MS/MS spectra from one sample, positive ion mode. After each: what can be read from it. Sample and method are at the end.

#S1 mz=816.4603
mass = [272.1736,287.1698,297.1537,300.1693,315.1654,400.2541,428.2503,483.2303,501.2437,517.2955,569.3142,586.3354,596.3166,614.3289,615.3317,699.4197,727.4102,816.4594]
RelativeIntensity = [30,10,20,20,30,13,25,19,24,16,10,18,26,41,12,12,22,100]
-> Ion formula probably C39H62N9O10+. It comes off at 4.2 min.

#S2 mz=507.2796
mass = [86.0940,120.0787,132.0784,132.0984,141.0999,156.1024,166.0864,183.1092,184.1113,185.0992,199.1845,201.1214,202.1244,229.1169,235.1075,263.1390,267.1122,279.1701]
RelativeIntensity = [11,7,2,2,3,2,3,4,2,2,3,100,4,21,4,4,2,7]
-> Fragments: 229.1169 C10H17N2O4+, 201.1214 C9H17N2O3+. [M+H]+ of C25H38N4O7; a weak lead is CC(C)CC(NC(=O)C(NC(=O)C(N)CCC(=O)O)C(C)C)C(=O)NC(Cc1ccccc1)C(=O)O or something close to it. It comes off at 4.2 min.

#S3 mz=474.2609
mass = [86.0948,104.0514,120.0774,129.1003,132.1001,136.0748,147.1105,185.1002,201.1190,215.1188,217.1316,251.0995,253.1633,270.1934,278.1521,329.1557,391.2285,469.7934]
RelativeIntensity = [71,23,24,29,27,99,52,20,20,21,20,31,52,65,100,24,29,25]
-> By mass alone: 86.0948 C5H12N+. Often a marker: 86.0948 (leucine or isoleucine immonium); isomers are possible. It comes off at 4.2 min.

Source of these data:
Sample origin: Homo sapiens
MS platform: maXis
Preparation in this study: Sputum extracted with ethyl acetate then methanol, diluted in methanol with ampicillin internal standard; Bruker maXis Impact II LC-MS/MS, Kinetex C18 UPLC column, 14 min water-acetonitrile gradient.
Material: sputum
Extract: ethyl acetate and methanol
Method: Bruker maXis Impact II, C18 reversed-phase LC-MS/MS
Clinical group: cystic fibrosis
Project: Longitudinal CF Sputum Samples
